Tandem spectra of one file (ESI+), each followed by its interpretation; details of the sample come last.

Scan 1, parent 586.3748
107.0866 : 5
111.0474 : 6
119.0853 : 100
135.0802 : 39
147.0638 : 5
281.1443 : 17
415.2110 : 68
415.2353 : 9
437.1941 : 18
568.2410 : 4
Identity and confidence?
Low-mass fragments fit 107.0866 C8H11+. Ranked ion formulas (unconfirmed): C34H52NO7+ (score 0.21, explains 81%). It comes off at 6.1 min.

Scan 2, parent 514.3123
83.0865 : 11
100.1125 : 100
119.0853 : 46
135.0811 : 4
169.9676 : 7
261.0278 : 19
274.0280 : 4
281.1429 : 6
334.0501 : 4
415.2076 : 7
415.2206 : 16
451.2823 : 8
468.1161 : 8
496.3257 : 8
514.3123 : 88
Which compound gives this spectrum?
Tentative composition C30H44NO6+. It comes off at 6.1 min.
Assigned peaks: 83.0865 C6H11+; 100.1125 C6H14N+; 119.0853 C9H11+; 135.0811 C9H11O+; 415.2076 C24H31O6+ loss of C6H13N; 451.2823 C29H39O4+ loss of CH5NO2; 514.3123 precursor

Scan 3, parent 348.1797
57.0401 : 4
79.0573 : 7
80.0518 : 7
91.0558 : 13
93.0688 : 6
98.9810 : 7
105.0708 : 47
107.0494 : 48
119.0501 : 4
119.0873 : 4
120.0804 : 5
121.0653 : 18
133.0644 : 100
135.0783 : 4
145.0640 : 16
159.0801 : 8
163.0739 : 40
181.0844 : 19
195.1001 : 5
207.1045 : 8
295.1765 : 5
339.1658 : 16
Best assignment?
Likely formula C19H22O5 ([M+NH4]+, ion C19H26NO5+). It comes off at 6.1 min.
Candidates for C19H22O5 [M+NH4]+, with the chance of each: OCC(O)COc1ccc(Cc2ccc(OCC3CO3)cc2)cc1 9%; OCC(O)COc1ccccc1Cc1ccccc1OCC1CO1 6%; OCC(O)COc1ccccc1Cc1ccc(OCC2CO2)cc1 5%; something else 80%
Assigned peaks: 93.0688 C7H9+; 105.0708 C8H9+; 107.0494 C7H7O+; 119.0501 C8H7O+; 121.0653 C8H9O+; 133.0644 C9H9O+; 145.0640 C10H9O+; 159.0801 C11H11O+ loss of C8H15NO4; 163.0739 C10H11O2+ loss of C9H15NO3; 181.0844 C10H13O3+ loss of C9H13NO2; 195.1001 C11H15O3+ loss of C8H11NO2

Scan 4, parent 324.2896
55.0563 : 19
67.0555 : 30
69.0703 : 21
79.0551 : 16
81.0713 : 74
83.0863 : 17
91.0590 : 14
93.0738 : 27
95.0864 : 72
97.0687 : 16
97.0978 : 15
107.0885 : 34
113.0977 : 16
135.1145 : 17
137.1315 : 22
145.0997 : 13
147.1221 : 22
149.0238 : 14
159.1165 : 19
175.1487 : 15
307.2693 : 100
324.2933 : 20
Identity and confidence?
Composition C20H38NO2+; not identified further. A better scan would help confirm this. It comes off at 6.1 min.
Assigned peaks: 67.0555 C5H7+; 69.0703 C5H9+; 79.0551 C6H7+; 81.0713 C6H9+; 83.0863 C6H11+; 95.0864 C7H11+; 137.1315 C10H17+ loss of C10H21NO2; 145.0997 C11H13+ loss of C9H25NO2; 159.1165 C12H15+ loss of C8H23NO2; 175.1487 C13H19+ loss of C7H19NO2

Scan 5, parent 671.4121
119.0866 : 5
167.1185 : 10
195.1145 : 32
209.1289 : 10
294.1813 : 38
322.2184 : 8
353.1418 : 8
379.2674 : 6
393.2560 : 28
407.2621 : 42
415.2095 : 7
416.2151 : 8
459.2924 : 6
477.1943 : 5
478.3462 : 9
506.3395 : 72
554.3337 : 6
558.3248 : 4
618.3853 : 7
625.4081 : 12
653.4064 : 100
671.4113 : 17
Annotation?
Likely formula C35H54N6O7 ([M+H]+, ion C35H55N6O7+). It comes off at 6.1 min.
Assigned peaks: 119.0866 C9H11+; 167.1185 C9H15N2O+; 209.1289 C11H17N2O2+; 294.1813 C15H24N3O3+; 322.2184 C22H28NO+; 506.3395 C31H44N3O3+ loss of C4H11N3O4; 554.3337 C30H44N5O5+ loss of C5H11NO2; 558.3248 C29H44N5O6+ loss of C6H11NO; 618.3853 C32H52N5O7+ loss of C3H3N; 625.4081 C34H53N6O5+ loss of CH2O2; 653.4064 C35H53N6O6+ loss of H2O; 671.4113 precursor

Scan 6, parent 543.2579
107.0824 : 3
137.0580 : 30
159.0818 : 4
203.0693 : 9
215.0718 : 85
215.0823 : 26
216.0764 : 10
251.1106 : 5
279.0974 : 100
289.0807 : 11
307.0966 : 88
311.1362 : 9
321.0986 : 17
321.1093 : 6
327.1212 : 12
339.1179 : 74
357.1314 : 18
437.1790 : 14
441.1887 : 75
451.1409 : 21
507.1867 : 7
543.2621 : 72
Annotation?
Tentative composition C30H39O9+. A better scan would help confirm this. It comes off at 6.1 min.
Assigned peaks: 137.0580 C8H9O2+; 159.0818 C11H11O+; 203.0693 C12H11O3+; 215.0718 C13H11O3+; 251.1106 C10H19O7+; 307.0966 C19H15O4+; 311.1362 C12H23O9+; 321.0986 C16H17O7+; 321.1093 C20H17O4+; 327.1212 C19H19O5+; 357.1314 C20H21O6+ loss of C10H18O3; 437.1790 C22H29O9+ loss of C8H10; 441.1887 C25H29O7+ loss of C5H10O2; 543.2621 precursor

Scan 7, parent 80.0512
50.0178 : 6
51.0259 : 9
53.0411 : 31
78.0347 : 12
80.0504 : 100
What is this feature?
Composition C5H6N+; not identified further. It comes off at 6.1 min.

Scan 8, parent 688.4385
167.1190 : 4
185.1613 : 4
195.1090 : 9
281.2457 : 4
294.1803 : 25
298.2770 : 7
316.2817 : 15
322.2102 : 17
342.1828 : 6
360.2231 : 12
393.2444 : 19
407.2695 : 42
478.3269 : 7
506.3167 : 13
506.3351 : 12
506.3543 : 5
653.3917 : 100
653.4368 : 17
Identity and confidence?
Tentative composition C35H58N7O7+. Another ion of the same compound would help confirm this. It comes off at 6.1 min.
Assigned peaks: 167.1190 C9H15N2O+; 195.1090 C5H15N4O4+; 294.1803 C15H24N3O3+; 407.2695 C26H35N2O2+; 506.3167 C27H44N3O6+ loss of C8H14N4O

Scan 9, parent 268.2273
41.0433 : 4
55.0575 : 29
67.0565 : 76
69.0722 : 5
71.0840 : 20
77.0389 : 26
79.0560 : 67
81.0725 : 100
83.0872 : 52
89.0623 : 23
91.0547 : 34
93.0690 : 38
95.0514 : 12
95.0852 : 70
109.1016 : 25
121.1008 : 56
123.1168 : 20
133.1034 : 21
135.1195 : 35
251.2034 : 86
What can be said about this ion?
Composition C16H30NO2+; not identified further. A better scan would help confirm this. Much of the strong signal is not assigned to this ion. It comes off at 6.2 min.

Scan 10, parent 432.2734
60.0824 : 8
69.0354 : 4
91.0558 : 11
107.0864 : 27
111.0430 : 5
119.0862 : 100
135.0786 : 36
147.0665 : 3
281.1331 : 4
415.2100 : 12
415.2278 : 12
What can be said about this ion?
Low-mass fragments fit 107.0864 C8H11+, 60.0824 C3H10N+. It comes off at 6.2 min.

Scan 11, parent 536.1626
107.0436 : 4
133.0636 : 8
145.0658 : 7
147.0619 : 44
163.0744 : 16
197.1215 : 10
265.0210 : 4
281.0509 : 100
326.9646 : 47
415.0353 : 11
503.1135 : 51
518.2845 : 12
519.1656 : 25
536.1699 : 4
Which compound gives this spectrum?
Likely siloxane background ion. It comes off at 6.2 min.

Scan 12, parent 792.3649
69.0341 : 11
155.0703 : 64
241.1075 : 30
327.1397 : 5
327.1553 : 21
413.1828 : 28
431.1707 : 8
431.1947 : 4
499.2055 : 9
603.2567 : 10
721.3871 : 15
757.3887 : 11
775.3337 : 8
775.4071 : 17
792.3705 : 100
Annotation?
Tentative composition C36H58NO18+. It comes off at 6.2 min.
Assigned peaks: 69.0341 C4H5O+; 155.0703 C8H11O3+; 241.1075 C12H17O5+; 327.1397 C23H19O2+; 327.1553 C20H23O4+; 499.2055 C20H35O14+; 775.3337 C36H55O18+ loss of NH3; 792.3705 precursor

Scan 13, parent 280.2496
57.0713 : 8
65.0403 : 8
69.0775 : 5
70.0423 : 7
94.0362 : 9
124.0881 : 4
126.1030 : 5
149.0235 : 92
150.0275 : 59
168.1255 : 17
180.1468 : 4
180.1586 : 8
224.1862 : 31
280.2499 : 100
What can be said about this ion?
Mass differences fit C4H8 to 224.1862. Low-mass fragments fit 57.0713 C4H9+. It comes off at 6.2 min.

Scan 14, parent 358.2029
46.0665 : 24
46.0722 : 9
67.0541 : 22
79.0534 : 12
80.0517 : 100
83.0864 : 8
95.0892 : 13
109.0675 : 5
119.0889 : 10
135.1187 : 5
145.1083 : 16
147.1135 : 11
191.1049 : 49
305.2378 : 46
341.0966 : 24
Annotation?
Tentative composition C21H28NO4+. A better scan would help confirm this. Much of the strong signal is not assigned to this ion. It comes off at 6.2 min.

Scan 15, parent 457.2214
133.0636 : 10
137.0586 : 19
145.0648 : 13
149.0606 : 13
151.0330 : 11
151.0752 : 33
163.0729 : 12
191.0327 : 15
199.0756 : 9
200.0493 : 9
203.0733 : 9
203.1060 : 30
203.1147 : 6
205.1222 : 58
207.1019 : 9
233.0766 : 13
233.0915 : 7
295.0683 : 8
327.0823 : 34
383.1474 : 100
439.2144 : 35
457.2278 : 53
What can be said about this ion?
Ranked ion formulas (unconfirmed): C25H30N4NaO3+ (score 0.11, explains 96%). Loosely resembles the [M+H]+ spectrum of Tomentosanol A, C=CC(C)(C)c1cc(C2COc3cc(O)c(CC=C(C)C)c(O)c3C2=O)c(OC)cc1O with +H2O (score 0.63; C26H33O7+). It comes off at 6.2 min.

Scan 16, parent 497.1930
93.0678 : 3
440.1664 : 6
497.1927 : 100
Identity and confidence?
Composition C29H30NaO6+; not identified further. Another ion of the same compound would help confirm this. It comes off at 6.2 min.

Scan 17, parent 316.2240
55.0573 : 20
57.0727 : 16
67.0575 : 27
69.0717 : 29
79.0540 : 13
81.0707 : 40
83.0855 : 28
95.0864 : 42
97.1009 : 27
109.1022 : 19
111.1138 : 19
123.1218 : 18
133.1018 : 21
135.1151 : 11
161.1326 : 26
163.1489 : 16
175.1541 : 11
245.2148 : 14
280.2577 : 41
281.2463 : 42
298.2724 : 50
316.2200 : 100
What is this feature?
Low-mass fragments fit 163.1489 C12H19+, 161.1326 C12H17+, 133.1018 C10H13+, 109.1022 C8H13+, 97.1009 C7H13+, 95.0864 C7H11+, 83.0855 C6H11+, 81.0707 C6H9+. It comes off at 6.2 min.

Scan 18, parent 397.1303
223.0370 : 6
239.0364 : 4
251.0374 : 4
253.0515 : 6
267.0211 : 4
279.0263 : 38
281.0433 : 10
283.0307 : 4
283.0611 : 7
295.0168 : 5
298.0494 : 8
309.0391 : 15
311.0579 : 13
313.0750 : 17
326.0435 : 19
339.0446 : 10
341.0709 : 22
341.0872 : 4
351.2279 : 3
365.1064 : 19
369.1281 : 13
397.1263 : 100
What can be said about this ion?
Tentative composition C22H21O7+. It comes off at 6.2 min.
Assigned peaks: 253.0515 C15H9O4+ loss of C7H12O3; 281.0433 C16H9O5+ loss of C6H12O2; 283.0611 C16H11O5+ loss of C6H10O2; 309.0391 C17H9O6+ loss of C5H12O; 311.0579 C17H11O6+ loss of C5H10O; 397.1263 precursor

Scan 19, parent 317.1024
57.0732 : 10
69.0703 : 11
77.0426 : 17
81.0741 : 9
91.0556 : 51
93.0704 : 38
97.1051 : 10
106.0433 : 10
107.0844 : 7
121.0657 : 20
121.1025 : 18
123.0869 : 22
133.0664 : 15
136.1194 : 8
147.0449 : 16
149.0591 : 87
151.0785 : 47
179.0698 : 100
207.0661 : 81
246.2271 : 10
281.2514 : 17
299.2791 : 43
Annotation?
Tentative composition C17H17O6+. It comes off at 6.2 min.
Assigned peaks: 69.0703 C5H9+; 91.0556 C7H7+; 93.0704 C7H9+; 107.0844 C8H11+; 121.0657 C8H9O+ loss of C9H8O5; 121.1025 C9H13+ loss of C8H4O6; 147.0449 C9H7O2+ loss of C8H10O4; 149.0591 C9H9O2+ loss of C8H8O4; 179.0698 C10H11O3+ loss of C7H6O3; 207.0661 C11H11O4+ loss of C6H6O2

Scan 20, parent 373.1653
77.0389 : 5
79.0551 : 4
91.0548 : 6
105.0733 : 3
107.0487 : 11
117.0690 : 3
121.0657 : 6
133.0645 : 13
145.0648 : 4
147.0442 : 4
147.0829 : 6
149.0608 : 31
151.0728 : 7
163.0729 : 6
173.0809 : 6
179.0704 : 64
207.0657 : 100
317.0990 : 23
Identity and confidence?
Likely formula C21H24O6 ([M+H]+, ion C21H25O6+). It comes off at 6.2 min.
Candidates for C21H24O6 [M+H]+, with the chance of each: Licoriphenone, COc1cc(O)c(CC(=O)c2ccc(O)cc2O)c(OC)c1CC=C(C)C 16%; something else 84%
Assigned peaks: 77.0389 C6H5+; 79.0551 C6H7+; 91.0548 C7H7+; 107.0487 C7H7O+; 121.0657 C8H9O+; 133.0645 C9H9O+; 147.0442 C9H7O2+; 149.0608 C9H9O2+; 173.0809 C8H13O4+; 179.0704 C10H11O3+ loss of C11H14O3; 207.0657 C11H11O4+ loss of C10H14O2; 317.0990 C17H17O6+ loss of C4H8

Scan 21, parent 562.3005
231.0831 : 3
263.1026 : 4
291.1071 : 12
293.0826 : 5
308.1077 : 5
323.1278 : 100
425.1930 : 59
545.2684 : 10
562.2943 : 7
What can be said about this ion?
Tentative composition C30H44NO9+. Much of the strong signal is not assigned to this ion. It comes off at 6.2 min.

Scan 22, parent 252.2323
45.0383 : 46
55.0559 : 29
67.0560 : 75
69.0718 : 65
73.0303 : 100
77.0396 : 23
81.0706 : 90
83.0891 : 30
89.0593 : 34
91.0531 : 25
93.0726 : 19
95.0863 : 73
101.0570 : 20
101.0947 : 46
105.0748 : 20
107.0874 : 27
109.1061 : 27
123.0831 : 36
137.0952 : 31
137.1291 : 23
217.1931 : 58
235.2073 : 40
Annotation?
Composition C16H30NO+; not identified further. Another ion of the same compound would help confirm this. Much of the strong signal is not assigned to this ion. It comes off at 6.2 min.

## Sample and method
Source given for the study: unidentified soil organisms
Mass spectrometer: TripleTOF 5600
Study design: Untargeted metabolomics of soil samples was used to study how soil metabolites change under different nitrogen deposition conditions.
Material: soil
Method: positive mode, TripleTOF 5600
Title: Nitrogen deposition soil samples
Tags: untargeted soil metabolomics
